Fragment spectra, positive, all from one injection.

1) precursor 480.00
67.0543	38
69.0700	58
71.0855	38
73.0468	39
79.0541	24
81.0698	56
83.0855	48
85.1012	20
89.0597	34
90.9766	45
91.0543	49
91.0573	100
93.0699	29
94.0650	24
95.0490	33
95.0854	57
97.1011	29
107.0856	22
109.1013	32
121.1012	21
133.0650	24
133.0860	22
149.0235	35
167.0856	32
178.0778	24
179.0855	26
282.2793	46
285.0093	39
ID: Small ions: 133.0860 C6H13O3+, 121.1012 C9H13+, 109.1013 C8H13+, 107.0856 C8H11+, 97.1011 C7H13+, 95.0854 C7H11+, 95.0490 C6H7O+, 94.0650 C6H8N+, 93.0699 C7H9+, 91.0543 C7H7+, 89.0597 C4H9O2+, 85.1012 C6H13+, 83.0855 C6H11+, 81.0698 C6H9+, 79.0541 C6H7+, 71.0855 C5H11+, 69.0700 C5H9+, 67.0543 C5H7+. Possible markers: 133.0860 (polyethylene glycol unit), 91.0543 (benzyl or tropylium), 89.0597 (polyethylene glycol unit). Formula: undetermined. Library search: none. It comes off at 1192 s.

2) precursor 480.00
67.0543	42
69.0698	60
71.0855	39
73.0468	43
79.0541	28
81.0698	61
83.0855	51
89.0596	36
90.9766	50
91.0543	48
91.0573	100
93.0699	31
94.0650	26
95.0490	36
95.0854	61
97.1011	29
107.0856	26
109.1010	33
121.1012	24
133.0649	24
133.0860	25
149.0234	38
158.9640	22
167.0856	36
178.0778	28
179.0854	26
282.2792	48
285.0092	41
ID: Small ions: 133.0860 C6H13O3+, 121.1012 C9H13+, 109.1010 C8H13+, 107.0856 C8H11+, 97.1011 C7H13+, 95.0854 C7H11+, 95.0490 C6H7O+, 94.0650 C6H8N+, 93.0699 C7H9+, 91.0543 C7H7+, 89.0596 C4H9O2+, 83.0855 C6H11+, 81.0698 C6H9+, 79.0541 C6H7+, 71.0855 C5H11+, 69.0698 C5H9+, 67.0543 C5H7+. Possible markers: 133.0860 (polyethylene glycol unit), 91.0543 (benzyl or tropylium), 89.0596 (polyethylene glycol unit). Formula: undetermined. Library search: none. It comes off at 1193 s.

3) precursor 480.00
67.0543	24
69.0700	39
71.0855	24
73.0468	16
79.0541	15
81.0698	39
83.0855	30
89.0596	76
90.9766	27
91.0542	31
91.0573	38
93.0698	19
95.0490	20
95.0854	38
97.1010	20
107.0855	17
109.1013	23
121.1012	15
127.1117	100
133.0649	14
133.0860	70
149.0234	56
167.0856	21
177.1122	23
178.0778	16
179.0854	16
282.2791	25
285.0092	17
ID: Small ions: 133.0860 C6H13O3+, 127.1117 C8H15O+, 121.1012 C9H13+, 109.1013 C8H13+, 107.0855 C8H11+, 97.1010 C7H13+, 95.0854 C7H11+, 95.0490 C6H7O+, 93.0698 C7H9+, 91.0542 C7H7+, 89.0596 C4H9O2+, 83.0855 C6H11+, 81.0698 C6H9+, 79.0541 C6H7+, 71.0855 C5H11+, 69.0700 C5H9+, 67.0543 C5H7+. Possible markers: 133.0860 (polyethylene glycol unit), 91.0542 (benzyl or tropylium), 89.0596 (polyethylene glycol unit). Formula: undetermined. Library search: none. It comes off at 1195 s.

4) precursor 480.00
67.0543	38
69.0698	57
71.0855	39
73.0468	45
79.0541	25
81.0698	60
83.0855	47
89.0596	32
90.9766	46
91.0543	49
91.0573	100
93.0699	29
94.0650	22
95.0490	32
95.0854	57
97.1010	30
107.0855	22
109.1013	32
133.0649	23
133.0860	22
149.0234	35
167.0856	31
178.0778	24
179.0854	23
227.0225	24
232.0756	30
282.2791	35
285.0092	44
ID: Small ions: 133.0860 C6H13O3+, 109.1013 C8H13+, 107.0855 C8H11+, 97.1010 C7H13+, 95.0854 C7H11+, 95.0490 C6H7O+, 94.0650 C6H8N+, 93.0699 C7H9+, 91.0543 C7H7+, 89.0596 C4H9O2+, 83.0855 C6H11+, 81.0698 C6H9+, 79.0541 C6H7+, 71.0855 C5H11+, 69.0698 C5H9+, 67.0543 C5H7+. Possible markers: 133.0860 (polyethylene glycol unit), 91.0543 (benzyl or tropylium), 89.0596 (polyethylene glycol unit). Formula: undetermined. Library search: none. It comes off at 1192 s.

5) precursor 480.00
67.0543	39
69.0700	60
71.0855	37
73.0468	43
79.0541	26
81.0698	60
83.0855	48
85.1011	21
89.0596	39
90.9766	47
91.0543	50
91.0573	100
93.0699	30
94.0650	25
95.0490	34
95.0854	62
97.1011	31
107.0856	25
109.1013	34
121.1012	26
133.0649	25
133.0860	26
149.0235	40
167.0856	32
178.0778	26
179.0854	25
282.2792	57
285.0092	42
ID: Small ions: 133.0860 C6H13O3+, 121.1012 C9H13+, 109.1013 C8H13+, 107.0856 C8H11+, 97.1011 C7H13+, 95.0854 C7H11+, 95.0490 C6H7O+, 94.0650 C6H8N+, 93.0699 C7H9+, 91.0543 C7H7+, 89.0596 C4H9O2+, 85.1011 C6H13+, 83.0855 C6H11+, 81.0698 C6H9+, 79.0541 C6H7+, 71.0855 C5H11+, 69.0700 C5H9+, 67.0543 C5H7+. Possible markers: 133.0860 (polyethylene glycol unit), 91.0543 (benzyl or tropylium), 89.0596 (polyethylene glycol unit). Formula: undetermined. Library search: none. It comes off at 1193 s.

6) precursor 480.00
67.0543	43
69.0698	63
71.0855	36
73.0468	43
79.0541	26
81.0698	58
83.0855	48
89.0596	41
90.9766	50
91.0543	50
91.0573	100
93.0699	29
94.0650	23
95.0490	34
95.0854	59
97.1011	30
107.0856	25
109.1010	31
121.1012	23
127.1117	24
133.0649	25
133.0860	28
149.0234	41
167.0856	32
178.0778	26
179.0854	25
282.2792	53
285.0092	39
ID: Small ions: 133.0860 C6H13O3+, 127.1117 C8H15O+, 121.1012 C9H13+, 109.1010 C8H13+, 107.0856 C8H11+, 97.1011 C7H13+, 95.0854 C7H11+, 95.0490 C6H7O+, 94.0650 C6H8N+, 93.0699 C7H9+, 91.0543 C7H7+, 89.0596 C4H9O2+, 83.0855 C6H11+, 81.0698 C6H9+, 79.0541 C6H7+, 71.0855 C5H11+, 69.0698 C5H9+, 67.0543 C5H7+. Possible markers: 133.0860 (polyethylene glycol unit), 91.0543 (benzyl or tropylium), 89.0596 (polyethylene glycol unit). Formula: undetermined. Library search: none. It comes off at 1193 s.

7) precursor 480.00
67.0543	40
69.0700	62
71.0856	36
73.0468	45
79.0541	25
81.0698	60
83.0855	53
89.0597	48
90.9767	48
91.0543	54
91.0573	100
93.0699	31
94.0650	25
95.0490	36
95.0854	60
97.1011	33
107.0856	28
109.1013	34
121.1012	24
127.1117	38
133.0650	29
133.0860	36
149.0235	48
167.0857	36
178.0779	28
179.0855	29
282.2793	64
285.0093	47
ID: Small ions: 133.0860 C6H13O3+, 127.1117 C8H15O+, 121.1012 C9H13+, 109.1013 C8H13+, 107.0856 C8H11+, 97.1011 C7H13+, 95.0854 C7H11+, 95.0490 C6H7O+, 94.0650 C6H8N+, 93.0699 C7H9+, 91.0543 C7H7+, 89.0597 C4H9O2+, 83.0855 C6H11+, 81.0698 C6H9+, 79.0541 C6H7+, 71.0856 C5H11+, 69.0700 C5H9+, 67.0543 C5H7+. Possible markers: 133.0860 (polyethylene glycol unit), 91.0543 (benzyl or tropylium), 89.0597 (polyethylene glycol unit). Formula: undetermined. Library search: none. It comes off at 1193 s.

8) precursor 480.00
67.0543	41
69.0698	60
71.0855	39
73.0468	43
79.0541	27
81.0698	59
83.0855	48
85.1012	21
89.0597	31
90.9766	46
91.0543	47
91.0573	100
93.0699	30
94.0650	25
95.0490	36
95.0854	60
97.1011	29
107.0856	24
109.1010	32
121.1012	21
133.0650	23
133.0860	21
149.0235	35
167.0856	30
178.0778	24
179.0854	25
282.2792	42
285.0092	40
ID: Small ions: 133.0860 C6H13O3+, 121.1012 C9H13+, 109.1010 C8H13+, 107.0856 C8H11+, 97.1011 C7H13+, 95.0854 C7H11+, 95.0490 C6H7O+, 94.0650 C6H8N+, 93.0699 C7H9+, 91.0543 C7H7+, 89.0597 C4H9O2+, 85.1012 C6H13+, 83.0855 C6H11+, 81.0698 C6H9+, 79.0541 C6H7+, 71.0855 C5H11+, 69.0698 C5H9+, 67.0543 C5H7+. Possible markers: 133.0860 (polyethylene glycol unit), 91.0543 (benzyl or tropylium), 89.0597 (polyethylene glycol unit). Formula: undetermined. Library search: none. It comes off at 1192 s.

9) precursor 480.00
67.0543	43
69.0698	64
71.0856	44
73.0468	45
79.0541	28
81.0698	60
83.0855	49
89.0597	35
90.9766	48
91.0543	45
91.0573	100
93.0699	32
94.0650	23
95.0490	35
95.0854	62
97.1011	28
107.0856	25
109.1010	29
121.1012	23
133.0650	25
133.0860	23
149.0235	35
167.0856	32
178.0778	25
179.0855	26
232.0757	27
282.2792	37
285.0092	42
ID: Small ions: 133.0860 C6H13O3+, 121.1012 C9H13+, 109.1010 C8H13+, 107.0856 C8H11+, 97.1011 C7H13+, 95.0854 C7H11+, 95.0490 C6H7O+, 94.0650 C6H8N+, 93.0699 C7H9+, 91.0543 C7H7+, 89.0597 C4H9O2+, 83.0855 C6H11+, 81.0698 C6H9+, 79.0541 C6H7+, 71.0856 C5H11+, 69.0698 C5H9+, 67.0543 C5H7+. Possible markers: 133.0860 (polyethylene glycol unit), 91.0543 (benzyl or tropylium), 89.0597 (polyethylene glycol unit). Formula: undetermined. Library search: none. It comes off at 1192 s.

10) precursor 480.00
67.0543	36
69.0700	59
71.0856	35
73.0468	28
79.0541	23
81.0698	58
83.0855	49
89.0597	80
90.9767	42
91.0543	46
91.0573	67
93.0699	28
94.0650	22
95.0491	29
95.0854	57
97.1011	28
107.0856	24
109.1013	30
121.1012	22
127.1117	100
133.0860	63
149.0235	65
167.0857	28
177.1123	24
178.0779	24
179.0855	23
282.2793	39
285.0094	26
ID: Small ions: 133.0860 C6H13O3+, 127.1117 C8H15O+, 121.1012 C9H13+, 109.1013 C8H13+, 107.0856 C8H11+, 97.1011 C7H13+, 95.0854 C7H11+, 95.0491 C6H7O+, 94.0650 C6H8N+, 93.0699 C7H9+, 91.0543 C7H7+, 89.0597 C4H9O2+, 83.0855 C6H11+, 81.0698 C6H9+, 79.0541 C6H7+, 71.0856 C5H11+, 69.0700 C5H9+, 67.0543 C5H7+. Possible markers: 133.0860 (polyethylene glycol unit), 91.0543 (benzyl or tropylium), 89.0597 (polyethylene glycol unit). Formula: undetermined. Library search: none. It comes off at 1195 s.

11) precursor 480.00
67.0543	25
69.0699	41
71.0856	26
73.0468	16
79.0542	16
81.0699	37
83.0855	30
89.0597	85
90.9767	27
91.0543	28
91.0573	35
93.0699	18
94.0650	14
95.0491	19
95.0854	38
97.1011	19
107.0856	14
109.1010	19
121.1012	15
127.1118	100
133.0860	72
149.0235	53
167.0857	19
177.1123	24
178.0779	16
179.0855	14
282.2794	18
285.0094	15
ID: Small ions: 133.0860 C6H13O3+, 127.1118 C8H15O+, 121.1012 C9H13+, 109.1010 C8H13+, 107.0856 C8H11+, 97.1011 C7H13+, 95.0854 C7H11+, 95.0491 C6H7O+, 94.0650 C6H8N+, 93.0699 C7H9+, 91.0543 C7H7+, 89.0597 C4H9O2+, 83.0855 C6H11+, 81.0699 C6H9+, 79.0542 C6H7+, 71.0856 C5H11+, 69.0699 C5H9+, 67.0543 C5H7+. Possible markers: 133.0860 (polyethylene glycol unit), 91.0543 (benzyl or tropylium), 89.0597 (polyethylene glycol unit). Formula: undetermined. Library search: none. It comes off at 1195 s.

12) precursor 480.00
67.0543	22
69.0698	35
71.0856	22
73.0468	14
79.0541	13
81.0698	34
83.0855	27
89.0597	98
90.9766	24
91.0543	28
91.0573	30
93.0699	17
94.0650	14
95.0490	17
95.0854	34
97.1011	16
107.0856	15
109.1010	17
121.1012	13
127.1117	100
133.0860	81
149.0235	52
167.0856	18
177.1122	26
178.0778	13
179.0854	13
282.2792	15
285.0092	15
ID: Small ions: 133.0860 C6H13O3+, 127.1117 C8H15O+, 121.1012 C9H13+, 109.1010 C8H13+, 107.0856 C8H11+, 97.1011 C7H13+, 95.0854 C7H11+, 95.0490 C6H7O+, 94.0650 C6H8N+, 93.0699 C7H9+, 91.0543 C7H7+, 89.0597 C4H9O2+, 83.0855 C6H11+, 81.0698 C6H9+, 79.0541 C6H7+, 71.0856 C5H11+, 69.0698 C5H9+, 67.0543 C5H7+. Possible markers: 133.0860 (polyethylene glycol unit), 91.0543 (benzyl or tropylium), 89.0597 (polyethylene glycol unit). Formula: undetermined. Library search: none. It comes off at 1196 s.

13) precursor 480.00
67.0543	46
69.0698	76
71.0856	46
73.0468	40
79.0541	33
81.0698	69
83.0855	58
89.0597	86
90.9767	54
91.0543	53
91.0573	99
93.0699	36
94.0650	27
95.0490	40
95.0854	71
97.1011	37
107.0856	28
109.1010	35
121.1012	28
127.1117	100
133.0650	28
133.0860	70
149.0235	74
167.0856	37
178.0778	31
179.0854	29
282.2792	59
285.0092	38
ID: Small ions: 133.0860 C6H13O3+, 127.1117 C8H15O+, 121.1012 C9H13+, 109.1010 C8H13+, 107.0856 C8H11+, 97.1011 C7H13+, 95.0854 C7H11+, 95.0490 C6H7O+, 94.0650 C6H8N+, 93.0699 C7H9+, 91.0543 C7H7+, 89.0597 C4H9O2+, 83.0855 C6H11+, 81.0698 C6H9+, 79.0541 C6H7+, 71.0856 C5H11+, 69.0698 C5H9+, 67.0543 C5H7+. Possible markers: 133.0860 (polyethylene glycol unit), 91.0543 (benzyl or tropylium), 89.0597 (polyethylene glycol unit). Formula: undetermined. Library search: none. It comes off at 1194 s.

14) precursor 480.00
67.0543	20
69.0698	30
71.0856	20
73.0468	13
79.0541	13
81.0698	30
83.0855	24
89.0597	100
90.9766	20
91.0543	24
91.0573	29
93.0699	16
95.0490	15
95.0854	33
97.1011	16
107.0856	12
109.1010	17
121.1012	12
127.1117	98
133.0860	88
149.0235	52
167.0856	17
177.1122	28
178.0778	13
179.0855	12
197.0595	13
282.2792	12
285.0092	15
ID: Small ions: 133.0860 C6H13O3+, 127.1117 C8H15O+, 121.1012 C9H13+, 109.1010 C8H13+, 107.0856 C8H11+, 97.1011 C7H13+, 95.0854 C7H11+, 95.0490 C6H7O+, 93.0699 C7H9+, 91.0543 C7H7+, 89.0597 C4H9O2+, 83.0855 C6H11+, 81.0698 C6H9+, 79.0541 C6H7+, 71.0856 C5H11+, 69.0698 C5H9+, 67.0543 C5H7+. Possible markers: 133.0860 (polyethylene glycol unit), 91.0543 (benzyl or tropylium), 89.0597 (polyethylene glycol unit). Formula: undetermined. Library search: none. It comes off at 1196 s.

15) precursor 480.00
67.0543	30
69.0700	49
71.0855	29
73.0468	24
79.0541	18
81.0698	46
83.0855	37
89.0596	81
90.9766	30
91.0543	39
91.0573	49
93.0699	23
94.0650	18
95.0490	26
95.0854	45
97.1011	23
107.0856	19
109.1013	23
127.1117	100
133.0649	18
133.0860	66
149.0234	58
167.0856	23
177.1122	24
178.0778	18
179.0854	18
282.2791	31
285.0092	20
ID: Small ions: 133.0860 C6H13O3+, 127.1117 C8H15O+, 109.1013 C8H13+, 107.0856 C8H11+, 97.1011 C7H13+, 95.0854 C7H11+, 95.0490 C6H7O+, 94.0650 C6H8N+, 93.0699 C7H9+, 91.0543 C7H7+, 89.0596 C4H9O2+, 83.0855 C6H11+, 81.0698 C6H9+, 79.0541 C6H7+, 71.0855 C5H11+, 69.0700 C5H9+, 67.0543 C5H7+. Possible markers: 133.0860 (polyethylene glycol unit), 91.0543 (benzyl or tropylium), 89.0596 (polyethylene glycol unit). Formula: undetermined. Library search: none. It comes off at 1195 s.

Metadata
Source given for the study: Water
Preparation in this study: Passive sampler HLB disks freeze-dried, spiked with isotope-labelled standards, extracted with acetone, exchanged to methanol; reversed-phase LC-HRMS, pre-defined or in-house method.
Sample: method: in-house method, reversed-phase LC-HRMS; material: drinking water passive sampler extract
